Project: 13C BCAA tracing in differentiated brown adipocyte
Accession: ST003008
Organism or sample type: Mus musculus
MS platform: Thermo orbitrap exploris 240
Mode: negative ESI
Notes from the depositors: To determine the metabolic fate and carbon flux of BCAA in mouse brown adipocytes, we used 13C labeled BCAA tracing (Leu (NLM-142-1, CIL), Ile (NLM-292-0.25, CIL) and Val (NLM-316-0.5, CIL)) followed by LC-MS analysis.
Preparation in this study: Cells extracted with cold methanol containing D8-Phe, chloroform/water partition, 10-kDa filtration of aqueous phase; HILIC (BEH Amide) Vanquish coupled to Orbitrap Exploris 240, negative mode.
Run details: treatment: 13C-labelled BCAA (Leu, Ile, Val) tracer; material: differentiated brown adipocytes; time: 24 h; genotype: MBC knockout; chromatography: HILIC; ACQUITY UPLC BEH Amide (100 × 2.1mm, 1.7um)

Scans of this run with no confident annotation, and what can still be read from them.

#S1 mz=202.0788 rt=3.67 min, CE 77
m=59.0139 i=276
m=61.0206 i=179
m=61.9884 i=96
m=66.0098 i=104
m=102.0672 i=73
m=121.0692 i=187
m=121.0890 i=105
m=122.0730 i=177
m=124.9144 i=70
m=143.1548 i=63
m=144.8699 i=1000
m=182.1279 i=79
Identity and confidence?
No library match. Formula: undetermined.

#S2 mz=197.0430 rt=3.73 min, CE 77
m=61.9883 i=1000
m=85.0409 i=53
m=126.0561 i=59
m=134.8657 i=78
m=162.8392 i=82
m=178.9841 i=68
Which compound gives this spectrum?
Ion formula probably C7H10NaO5-. Another ion of the same compound would help confirm this. Much of the strong signal is not assigned to this ion.

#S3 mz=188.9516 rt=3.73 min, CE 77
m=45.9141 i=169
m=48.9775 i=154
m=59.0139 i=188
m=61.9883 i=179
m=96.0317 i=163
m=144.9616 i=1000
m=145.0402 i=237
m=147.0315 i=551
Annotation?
Composition C7H3Cl2O2-; not identified further. Much of the strong signal is not assigned to this ion.

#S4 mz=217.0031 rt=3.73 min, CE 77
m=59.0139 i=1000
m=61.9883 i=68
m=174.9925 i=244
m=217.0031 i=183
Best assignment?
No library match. Candidate ion formulas, none certain: C4H11O6P2-, score 0.16. Precursor loses C2H2O to 174.9925. Fragments with one fitting formula: 59.0139 C2H3O2-.

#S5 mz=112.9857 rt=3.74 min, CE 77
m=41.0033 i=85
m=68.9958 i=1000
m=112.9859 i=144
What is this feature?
[M-H]- of C2HF3O2, probably Trifluoroacetic acid, O=C(O)C(F)(F)F. Class: Carboxylic acids and derivatives.
Candidates for C2HF3O2 [M-H]-, with the chance of each: 82% Trifluoroacetic acid, O=C(O)C(F)(F)F; 18% something else
Fragment ions: m/z 68.9958 CF3- (loss of CO2); m/z 112.9859 C2F3O2- (precursor)

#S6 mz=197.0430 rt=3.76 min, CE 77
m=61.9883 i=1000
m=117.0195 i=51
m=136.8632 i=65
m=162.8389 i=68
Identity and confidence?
Ion formula probably C7H10NaO5-. Another ion of the same compound would help confirm this. Much of the strong signal is not assigned to this ion.

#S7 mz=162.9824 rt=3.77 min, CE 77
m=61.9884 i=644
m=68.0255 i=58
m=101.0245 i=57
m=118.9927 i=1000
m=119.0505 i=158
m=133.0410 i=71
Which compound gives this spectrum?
Composition C3F5O2-; not identified further. This scan alone may not settle the call.
Fragment ions: m/z 118.9927 C2F5- (loss of CO2)

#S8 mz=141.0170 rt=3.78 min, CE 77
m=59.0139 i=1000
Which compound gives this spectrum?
Ion formula probably C4H6NaO4-. Another ion of the same compound would help confirm this.
Fragment ions: m/z 59.0139 C2H3O2- (loss of C2H3NaO2)
